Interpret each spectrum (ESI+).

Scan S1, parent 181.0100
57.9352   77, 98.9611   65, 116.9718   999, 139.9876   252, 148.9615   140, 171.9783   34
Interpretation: Likely inorganic or metal-containing ion. (p = 0.80). Retention time: 10.0 min.

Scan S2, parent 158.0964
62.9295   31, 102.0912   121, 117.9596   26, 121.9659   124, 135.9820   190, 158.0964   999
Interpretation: Likely inorganic or metal-containing ion. This scan alone may not settle the call. (p = 0.76). Retention time: 11.7 min.

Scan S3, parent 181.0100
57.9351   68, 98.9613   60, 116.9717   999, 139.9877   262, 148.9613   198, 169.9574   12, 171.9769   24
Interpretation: Likely inorganic or metal-containing ion. (p = 0.80). Retention time: 10.5 min.

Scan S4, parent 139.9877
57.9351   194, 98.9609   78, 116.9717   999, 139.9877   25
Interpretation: Likely inorganic or metal-containing ion. (p = 0.80). Retention time: 10.7 min.

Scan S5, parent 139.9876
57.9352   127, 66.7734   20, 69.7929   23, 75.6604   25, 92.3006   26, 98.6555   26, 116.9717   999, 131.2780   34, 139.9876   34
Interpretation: Likely inorganic or metal-containing ion. This scan alone may not settle the call. (p = 0.78). Retention time: 10.2 min.

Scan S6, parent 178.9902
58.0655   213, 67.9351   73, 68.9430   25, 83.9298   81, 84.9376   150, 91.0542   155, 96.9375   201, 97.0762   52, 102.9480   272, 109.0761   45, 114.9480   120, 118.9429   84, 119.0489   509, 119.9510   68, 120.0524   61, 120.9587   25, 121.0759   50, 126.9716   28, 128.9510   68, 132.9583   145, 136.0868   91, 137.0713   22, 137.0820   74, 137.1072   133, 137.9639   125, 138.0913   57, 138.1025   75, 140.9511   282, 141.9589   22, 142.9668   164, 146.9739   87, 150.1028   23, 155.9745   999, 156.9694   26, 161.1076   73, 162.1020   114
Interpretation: Likely inorganic or metal-containing ion. (p = 0.80). Retention time: 11.8 min.

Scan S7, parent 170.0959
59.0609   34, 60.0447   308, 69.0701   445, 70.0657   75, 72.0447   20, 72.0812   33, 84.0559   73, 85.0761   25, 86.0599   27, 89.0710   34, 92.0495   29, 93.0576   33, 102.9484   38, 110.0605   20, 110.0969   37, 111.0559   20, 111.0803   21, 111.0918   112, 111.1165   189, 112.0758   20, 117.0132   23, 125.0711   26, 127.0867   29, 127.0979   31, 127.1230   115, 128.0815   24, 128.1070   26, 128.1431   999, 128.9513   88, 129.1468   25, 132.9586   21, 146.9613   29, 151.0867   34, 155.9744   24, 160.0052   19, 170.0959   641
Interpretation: Ion formula C12H12N+; adduct and structure open. Retention time: 11.8 min.

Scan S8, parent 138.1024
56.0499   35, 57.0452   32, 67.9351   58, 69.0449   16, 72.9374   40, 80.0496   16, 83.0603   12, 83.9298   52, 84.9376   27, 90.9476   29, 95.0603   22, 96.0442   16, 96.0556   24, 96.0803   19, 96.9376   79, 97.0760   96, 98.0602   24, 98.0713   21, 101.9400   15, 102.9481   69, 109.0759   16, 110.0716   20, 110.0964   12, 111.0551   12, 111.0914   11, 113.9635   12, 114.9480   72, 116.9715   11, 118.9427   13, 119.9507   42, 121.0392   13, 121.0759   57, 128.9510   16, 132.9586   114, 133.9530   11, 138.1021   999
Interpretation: Ion formula C7H12N3+; adduct and structure open. Retention time: 11.8 min.

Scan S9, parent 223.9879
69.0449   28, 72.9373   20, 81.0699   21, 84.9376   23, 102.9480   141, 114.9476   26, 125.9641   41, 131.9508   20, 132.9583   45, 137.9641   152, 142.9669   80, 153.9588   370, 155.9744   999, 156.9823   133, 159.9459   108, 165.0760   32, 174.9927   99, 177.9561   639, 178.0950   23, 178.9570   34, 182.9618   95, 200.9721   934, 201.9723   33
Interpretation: Likely inorganic or metal-containing ion. (p = 0.80). Retention time: 11.8 min.

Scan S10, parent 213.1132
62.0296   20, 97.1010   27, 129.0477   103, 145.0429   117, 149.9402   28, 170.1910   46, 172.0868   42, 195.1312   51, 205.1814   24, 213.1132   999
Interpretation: Best ion formula, uncertain: C12H13N4+. This scan alone may not settle the call. Retention time: 11.7 min.

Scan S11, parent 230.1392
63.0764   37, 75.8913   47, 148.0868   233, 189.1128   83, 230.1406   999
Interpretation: Ion formula C12H16N5+; adduct and structure open. This scan alone may not settle the call. (p = 0.93). Retention time: 11.7 min.
Fragment ions: m/z 148.0868 C8H10N3+ loss of C4H6N2; m/z 189.1128 C10H13N4+ loss of C2H3N; m/z 230.1406 C12H16N5+ precursor

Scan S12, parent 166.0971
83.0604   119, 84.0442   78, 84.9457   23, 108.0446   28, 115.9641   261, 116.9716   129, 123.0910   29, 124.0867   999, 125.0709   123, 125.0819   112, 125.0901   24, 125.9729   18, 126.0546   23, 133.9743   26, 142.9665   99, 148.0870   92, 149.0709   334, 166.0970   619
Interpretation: C8H12N3O+; most likely C8H11N3O as [M+H]+. No structure assigned. (p = 0.87). Retention time: 11.7 min.
Fragment ions: m/z 83.0604 C4H7N2+ loss of C4H5NO; m/z 84.0442 C4H6NO+ loss of C4H6N2; m/z 124.0867 C6H10N3+ loss of C2H2O; m/z 125.0709 C6H9N2O+ loss of C2H3N; m/z 148.0870 C8H10N3+ loss of H2O; m/z 149.0709 C8H9N2O+ loss of NH3; m/z 166.0970 C8H12N3O+ precursor
Candidates for C8H11N3O [M+H]+, with the chance of each: N-(2,5-dimethylpyrimidin-4-yl)acetamide, CC(=O)Nc1nc(C)ncc1C (in silico), p=0.08; N-(4,6-dimethylpyrimidin-2-yl)acetamide, CC(=O)Nc1nc(C)cc(C)n1, p=0.04; not listed, p=0.88

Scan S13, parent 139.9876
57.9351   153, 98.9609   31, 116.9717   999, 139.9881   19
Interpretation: Likely inorganic or metal-containing ion. (p = 0.80). Retention time: 11.2 min.

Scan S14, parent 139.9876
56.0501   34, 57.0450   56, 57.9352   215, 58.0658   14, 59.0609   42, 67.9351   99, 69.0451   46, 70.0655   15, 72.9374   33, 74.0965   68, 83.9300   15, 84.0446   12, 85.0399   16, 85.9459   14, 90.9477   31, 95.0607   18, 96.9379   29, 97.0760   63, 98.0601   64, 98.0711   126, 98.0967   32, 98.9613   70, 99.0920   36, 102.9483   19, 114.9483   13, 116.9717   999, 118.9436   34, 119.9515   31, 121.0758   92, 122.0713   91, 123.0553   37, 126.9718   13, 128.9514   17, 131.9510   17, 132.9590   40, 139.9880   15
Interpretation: Likely nickel adduct ion: NiC4H6N2+. (p = 0.60). Retention time: 11.8 min.

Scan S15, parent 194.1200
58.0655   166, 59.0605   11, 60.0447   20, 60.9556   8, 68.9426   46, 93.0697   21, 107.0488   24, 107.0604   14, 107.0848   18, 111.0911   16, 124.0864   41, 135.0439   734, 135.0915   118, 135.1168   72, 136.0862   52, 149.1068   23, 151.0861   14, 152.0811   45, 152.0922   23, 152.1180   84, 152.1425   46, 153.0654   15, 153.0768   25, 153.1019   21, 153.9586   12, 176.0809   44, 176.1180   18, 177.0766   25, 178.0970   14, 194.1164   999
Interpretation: C11H16NO2+; most likely C11H15NO2 as [M+H]+. No structure assigned. (p = 0.85). Retention time: 11.8 min.
Fragment ions: m/z 58.0655 C3H8N+; m/z 135.0439 C8H7O2+ loss of C3H9N; m/z 135.1168 C10H15+ loss of CHNO2; m/z 194.1164 C11H16NO2+ precursor

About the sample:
Sample origin: Mus musculus
Mass spectrometer: Q Exactive
Study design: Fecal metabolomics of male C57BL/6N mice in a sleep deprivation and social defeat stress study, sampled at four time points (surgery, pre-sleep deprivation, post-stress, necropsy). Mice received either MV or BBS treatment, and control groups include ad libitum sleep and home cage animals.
Run details: latitude and longitude as deposited: 42.06 N, 87.67 W; extract: methanol-water (1:1); treatment: MV; sleep: ad libitum; method: C18 reverse phase, positive mode, Q Exactive; material: stool; time: necropsy; strain: C57BL/6N
Title: ONR Primary - Stool
Keywords: sleep, GNPS, ONR, Stool, Metabolomics
